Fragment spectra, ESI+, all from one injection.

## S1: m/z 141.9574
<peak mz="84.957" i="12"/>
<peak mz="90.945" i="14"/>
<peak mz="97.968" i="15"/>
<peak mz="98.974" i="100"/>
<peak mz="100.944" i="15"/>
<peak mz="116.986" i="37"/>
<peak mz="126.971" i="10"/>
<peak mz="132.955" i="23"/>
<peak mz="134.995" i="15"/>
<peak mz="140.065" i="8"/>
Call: Reads as inorganic or metal-containing ion. Observed at 15.0 min.

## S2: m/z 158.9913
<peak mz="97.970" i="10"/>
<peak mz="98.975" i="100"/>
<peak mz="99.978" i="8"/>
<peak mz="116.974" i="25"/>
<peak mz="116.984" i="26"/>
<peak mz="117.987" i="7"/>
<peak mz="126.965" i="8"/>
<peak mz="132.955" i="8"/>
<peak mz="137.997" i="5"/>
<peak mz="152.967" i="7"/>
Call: Reads as inorganic or metal-containing ion. Observed at 15.0 min.

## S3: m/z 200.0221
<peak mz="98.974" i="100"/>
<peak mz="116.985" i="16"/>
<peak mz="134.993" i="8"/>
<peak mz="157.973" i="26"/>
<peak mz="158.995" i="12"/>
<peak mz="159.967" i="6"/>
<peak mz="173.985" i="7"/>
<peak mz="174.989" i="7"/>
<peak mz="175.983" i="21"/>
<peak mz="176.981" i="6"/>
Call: Reads as inorganic or metal-containing ion. Observed at 15.0 min.

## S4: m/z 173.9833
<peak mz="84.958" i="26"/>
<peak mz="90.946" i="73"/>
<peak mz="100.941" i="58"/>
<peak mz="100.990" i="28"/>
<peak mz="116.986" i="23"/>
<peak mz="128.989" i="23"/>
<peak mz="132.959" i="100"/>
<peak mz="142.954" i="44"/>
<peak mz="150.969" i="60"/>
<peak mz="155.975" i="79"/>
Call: Reads as inorganic or metal-containing ion. Observed at 15.0 min.

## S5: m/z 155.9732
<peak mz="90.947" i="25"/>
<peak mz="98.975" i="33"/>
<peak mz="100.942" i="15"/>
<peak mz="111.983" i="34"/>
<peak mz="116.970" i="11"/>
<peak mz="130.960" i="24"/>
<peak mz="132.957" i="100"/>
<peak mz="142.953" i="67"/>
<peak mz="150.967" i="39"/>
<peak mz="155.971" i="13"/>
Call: Reads as inorganic or metal-containing ion. Observed at 15.0 min.

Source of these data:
Source: Mus musculus
Mass spectrometer: maXis
Health: autism spectrum disorder model
Data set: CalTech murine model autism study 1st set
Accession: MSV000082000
